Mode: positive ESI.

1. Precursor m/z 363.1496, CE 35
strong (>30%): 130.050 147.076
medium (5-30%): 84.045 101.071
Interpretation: Tentatively Glu-Ser-Gln, NC(=O)CCC(NC(=O)C(CO)NC(=O)C(N)CCC(=O)O)C(=O)O or a related isomer (C13H22N4O8, [M+H]+). Estimated probability 0.51. Eluted at 465 s.
Peak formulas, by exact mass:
84.045 = C4H6NO+
101.071 = C4H9N2O+
130.050 = C5H8NO3+
147.076 = C5H11N2O3+
Chance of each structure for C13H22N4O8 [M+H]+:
Glu-Ser-Gln, NC(=O)CCC(NC(=O)C(CO)NC(=O)C(N)CCC(=O)O)C(=O)O: 0.38
Ser-Glu-Gln, NC(=O)CCC(NC(=O)C(CCC(=O)O)NC(=O)C(N)CO)C(=O)O: 0.09
Asp-Thr-Gln, CC(O)C(NC(=O)C(N)CC(=O)O)C(=O)NC(CCC(N)=O)C(=O)O: 0.06
not listed: 0.47

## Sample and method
Organism: Mus musculus
Mass spectrometer: Thermo Q Exactive Orbitrap
Study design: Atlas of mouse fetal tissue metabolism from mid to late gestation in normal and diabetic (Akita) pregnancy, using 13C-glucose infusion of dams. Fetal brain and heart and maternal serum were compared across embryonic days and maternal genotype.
Genotype: wild type dam
Treatment: 13C-glucose infusion of dam for 3 hours
Material: maternal serum
Health: normal pregnancy (euglycemic)
Time: embryonic day 10
Dataset: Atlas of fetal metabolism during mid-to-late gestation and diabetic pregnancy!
